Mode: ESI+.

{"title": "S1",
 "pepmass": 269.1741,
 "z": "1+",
 "data": {"269.175": [168, "C15H25O4+ precursor"],"251.163": [104, "C15H23O3+ loss of H2O"],"242.157": 52,"241.154": 719,"233.153": [355, "C15H21O2+ loss of 2 H2O"],"223.144": 304,"205.158": [57, "C14H21O+ loss of CH2O2 + H2O"],"195.149": 472,"184.104": 59,"183.101": [999, "C10H15O3+ loss of C5H10O"],"167.154": 51,"165.091": [165, "C10H13O2+ loss of C5H12O2"],"163.111": [50, "C11H15O+ loss of C4H10O3"],"155.106": [126, "C9H15O2+ loss of C6H10O2"],"147.080": [58, "C10H11O+ loss of C5H14O3"],"145.101": [76, "C11H13+ loss of C4H12O4"],"137.132": [72, "C10H17+ loss of C5H8O4"],"137.096": [148, "C9H13O+ loss of C6H12O3"],"127.111": [208, "C8H15O+ loss of C7H10O3"],"123.080": [265, "C8H11O+ loss of C7H14O3"],"121.101": 78,"119.085": [87, "C9H11+ loss of C6H14O4"],"109.101": [59, "C8H13+ loss of C7H12O4"],"96.081": 212,"95.085": [51, "C7H11+ loss of C8H14O4"],"84.081": 55,"71.049": [56, "C4H7O+ loss of C11H18O3"],"69.033": [61, "C4H5O+"]}}
Assignment: C15H25O4+; most likely C15H24O4 as [M+H]+. No structure assigned. A better scan would help confirm this. Observed at 4.0 min.

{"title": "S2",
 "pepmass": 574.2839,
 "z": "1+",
 "data": {"574.285": [404, "C27H44NO12+ precursor"],"386.180": 33,"361.168": 55,"360.164": [641, "C16H26NO8+"],"320.133": [42, "C13H22NO8+"],"298.200": 23,"242.138": [46, "C12H20NO4+"],"217.126": 50,"216.123": [999, "C10H18NO4+"],"176.091": [47, "C7H14NO4+"],"160.068": 37,"159.065": [853, "C7H11O4+"],"145.049": [46, "C6H9O4+"],"144.065": 14,"133.049": 12,"124.120": 24,"123.117": [430, "C9H15+"],"115.039": [126, "C5H7O3+"],"102.091": [105, "C5H12NO+"],"99.044": [144, "C5H7O2+"],"95.085": 31,"84.081": [130, "C5H10N+"],"81.070": [139, "C6H9+"],"70.043": 13,"67.054": 20,"57.070": 16}}
Assignment: Best ion formula, uncertain: C27H44NO12+. Observed at 4.0 min.

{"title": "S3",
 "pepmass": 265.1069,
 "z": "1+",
 "data": {"265.106": [348, "C14H17O5+ precursor"],"247.168": 436,"247.095": [106, "C14H15O4+ loss of H2O"],"229.158": 179,"217.085": [480, "C13H13O3+ loss of CH4O2"],"205.086": [827, "C12H13O3+ loss of C2H4O2"],"203.106": [451, "C13H15O2+ loss of CH2O3"],"203.070": [186, "C12H11O3+ loss of C2H6O2"],"190.062": [231, "C11H10O3+•"],"187.148": 113,"173.059": [999, "C11H9O2+ loss of C3H8O3"],"168.078": [309, "C9H12O3+•"],"149.096": [118, "C10H13O+ loss of C4H4O4"],"145.065": [347, "C10H9O+ loss of C4H8O4"],"139.039": [270, "C7H7O3+ loss of C7H10O2"],"135.080": [94, "C9H11O+ loss of C5H6O4"],"131.085": [91, "C10H11+ loss of C4H6O5"],"127.039": [203, "C6H7O3+ loss of C8H10O2"],"121.101": 129,"117.070": [167, "C9H9+ loss of C5H8O5"],"109.101": [175, "C8H13+ loss of C6H4O5"],"107.085": [132, "C8H11+ loss of C6H6O5"],"105.070": [130, "C8H9+ loss of C6H8O5"],"99.080": [119, "C6H11O+ loss of C8H6O4"],"95.085": [158, "C7H11+ loss of C7H6O5"],"93.070": [116, "C7H9+ loss of C7H8O5"],"81.070": [111, "C6H9+ loss of C8H8O5"],"71.085": [97, "C5H11+ loss of C9H6O5"]}}
Assignment: C14H17O5+; most likely C14H16O5 as [M+H]+. No structure assigned. Observed at 4.1 min.

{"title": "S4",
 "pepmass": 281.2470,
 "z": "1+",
 "data": {"263.236": [391, "C18H31O+ loss of H2O"],"263.186": 386,"263.163": 177,"245.226": [206, "C18H29+ loss of 2 H2O"],"245.151": 276,"163.148": [268, "C12H19+ loss of C6H14O2"],"161.132": 193,"149.132": [321, "C11H17+ loss of C7H16O2"],"139.039": 176,"135.117": [266, "C10H15+ loss of C8H18O2"],"133.101": [187, "C10H13+ loss of C8H20O2"],"123.116": [210, "C9H15+ loss of C9H18O2"],"121.101": 348,"119.085": [187, "C9H11+ loss of C9H22O2"],"113.096": [254, "C7H13O+ loss of C11H20O"],"109.101": [494, "C8H13+ loss of C10H20O2"],"107.085": [338, "C8H11+ loss of C10H22O2"],"105.070": [376, "C8H9+ loss of C10H24O2"],"99.080": [230, "C6H11O+ loss of C12H22O"],"97.101": [306, "C7H13+ loss of C11H20O2"],"96.089": 206,"95.085": [999, "C7H11+ loss of C11H22O2"],"93.070": [260, "C7H9+ loss of C11H24O2"],"85.065": [218, "C5H9O+ loss of C13H24O"],"83.085": [276, "C6H11+ loss of C12H22O2"],"81.070": [618, "C6H9+"],"69.070": [385, "C5H9+"],"67.054": [232, "C5H7+"]}}
Assignment: C18H33O2+; most likely C18H32O2 as [M+H]+. No structure assigned. Observed at 4.1 min.

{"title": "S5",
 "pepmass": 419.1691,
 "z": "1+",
 "data": {"419.175": 139,"401.155": 57,"383.147": 108,"369.132": 40,"351.122": [85, "C21H19O5+ loss of CH8O3"],"343.117": [101, "C19H19O6+ loss of C3H8O2"],"331.113": 150,"330.109": [999, "C18H18O6+•"],"323.127": [43, "C20H19O4+ loss of C2H8O4"],"316.089": 56,"315.086": [490, "C17H15O6+ loss of C5H12O2"],"291.101": 38,"271.096": 33,"247.096": [99, "C14H15O4+ loss of C8H12O4"],"217.085": [128, "C13H13O3+"],"205.085": [116, "C12H13O3+"],"187.075": 34,"181.049": [69, "C9H9O4+"],"173.059": [54, "C11H9O2+"],"168.074": 34,"167.070": [450, "C9H11O3+"],"161.059": [46, "C10H9O2+"],"159.080": [51, "C11H11O+"],"131.086": 33,"120.080": 30,"107.049": [57, "C7H7O+"],"105.070": 35,"95.085": 35}}
Assignment: [M+H]+ of C22H26O8; best candidate, uncertain: syringaresinol, COc1cc(C2OCC3C(c4cc(OC)c(O)c(OC)c4)OCC23)cc(OC)c1O. Observed at 4.1 min.
Ranked candidates for C22H26O8 [M+H]+: syringaresinol, COc1cc(C2OCC3C(c4cc(OC)c(O)c(OC)c4)OCC23)cc(OC)c1O: 66%; something else: 34%

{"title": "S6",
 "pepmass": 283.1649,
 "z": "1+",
 "data": {"283.165": [824, "C14H23N2O4+ precursor"],"256.173": 79,"255.170": [999, "C13H23N2O3+ loss of CO"],"237.159": [258, "C13H21N2O2+ loss of CH2O2"],"209.164": [367, "C12H21N2O+ loss of C2H2O3"],"195.137": 37,"181.158": [46, "C12H21O+ loss of C2H2N2O3"],"179.143": 38,"177.127": [50, "C12H17O+ loss of C2H6N2O3"],"177.088": 64,"167.143": [45, "C11H19O+ loss of C3H4N2O3"],"163.148": [71, "C12H19+ loss of C2H4N2O4"],"149.132": [202, "C11H17+ loss of C3H6N2O4"],"121.101": 100,"112.112": 36,"111.080": [58, "C7H11O+ loss of C7H12N2O3"],"110.096": [344, "C7H12N+ loss of C7H11NO4"],"109.101": [123, "C8H13+ loss of C6H10N2O4"],"107.085": [81, "C8H11+ loss of C6H12N2O4"],"104.070": [114, "C4H10NO2+ loss of C10H13NO2"],"98.096": [44, "C6H12N+ loss of C8H11NO4"],"97.101": [59, "C7H13+ loss of C7H10N2O4"],"95.085": [83, "C7H11+ loss of C7H12N2O4"],"86.060": [346, "C4H8NO+ loss of C10H15NO3"],"84.081": [72, "C5H10N+ loss of C9H13NO4"],"83.085": [59, "C6H11+"],"81.070": [44, "C6H9+"],"69.070": [92, "C5H9+"]}}
Assignment: Best ion formula, uncertain: C14H23N2O4+. Observed at 4.2 min.

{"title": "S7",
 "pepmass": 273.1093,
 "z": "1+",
 "data": {"273.108": [999, "C14H18NaO4+ precursor"],"258.051": 36,"256.069": 19,"255.175": 30,"255.065": 153,"254.174": 84,"245.080": 45,"241.049": 21,"237.185": 29,"227.070": 64,"199.075": [28, "C13H11O2+ loss of CH7NaO2"],"194.154": 20,"153.127": [21, "C10H17O+ loss of C4HNaO3"],"137.132": [47, "C10H17+ loss of C4HNaO4"],"135.117": [28, "C10H15+ loss of C4H3NaO4"],"127.111": [117, "C8H15O+ loss of C6H3NaO3"],"123.117": [18, "C9H15+ loss of C5H3NaO4"],"122.096": 25,"121.101": 20,"109.101": [119, "C8H13+ loss of C6H5NaO4"],"109.065": [49, "C7H9O+ loss of C7H9NaO3"],"107.085": [40, "C8H11+ loss of C6H7NaO4"],"105.070": [68, "C8H9+ loss of C6H9NaO4"],"95.085": [55, "C7H11+ loss of C7H7NaO4"],"93.070": [27, "C7H9+ loss of C7H9NaO4"],"90.055": 29,"81.070": [44, "C6H9+ loss of C8H9NaO4"],"69.070": [28, "C5H9+"]}}
Assignment: C14H18NaO4+; most likely C14H18O4 as [M+Na]+. No structure assigned. A better scan would help confirm this. Observed at 4.2 min.
Ranked candidates for C14H18O4 [M+Na]+: Cinoxate, CCOCCOC(=O)C=Cc1ccc(OC)cc1: 31%; Diethyl benzylmalonate, CCOC(=O)C(Cc1ccccc1)C(=O)OCC: 5%; something else: 64%

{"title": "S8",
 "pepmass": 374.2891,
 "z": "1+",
 "data": {"312.224": 78,"311.221": [671, "C18H31O4+ loss of C2H9NO"],"293.210": [549, "C18H29O3+ loss of C2H11NO2"],"275.200": [148, "C18H27O2+ loss of C2H13NO3"],"267.119": 106,"212.172": 72,"211.169": [999, "C13H23O2+ loss of C7H17NO3"],"207.098": 72,"193.158": [507, "C13H21O+ loss of C7H19NO4"],"189.127": [98, "C13H17O+ loss of C7H23NO4"],"177.088": 93,"175.148": [193, "C13H19+ loss of C7H21NO5"],"163.072": 393,"155.106": [159, "C9H15O2+"],"135.116": [67, "C10H15+"],"133.101": [68, "C10H13+"],"127.111": [169, "C8H15O+"],"125.096": [85, "C8H13O+"],"123.080": [70, "C8H11O+"],"121.101": 70,"119.085": [66, "C9H11+"],"109.101": [93, "C8H13+"],"107.085": [209, "C8H11+"],"105.070": [140, "C8H9+"],"95.085": [70, "C7H11+"],"85.065": [107, "C5H9O+"],"74.096": [143, "C4H12N+"],"71.049": [87, "C4H7O+"]}}
Assignment: C20H40NO5+; most likely C20H39NO5 as [M+H]+. No structure assigned. A better scan would help confirm this. Observed at 4.2 min.

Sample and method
Organism or sample type: Alternaria
Instrument: Q Exactive
Preparation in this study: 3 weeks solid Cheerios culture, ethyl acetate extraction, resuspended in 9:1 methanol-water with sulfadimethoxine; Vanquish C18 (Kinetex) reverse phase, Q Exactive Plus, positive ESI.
Time: 3 weeks
Method: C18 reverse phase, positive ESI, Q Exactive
Material: fungal culture extract
Extract: ethyl acetate
Dataset: Chemical and Genetic Fungal Diversity
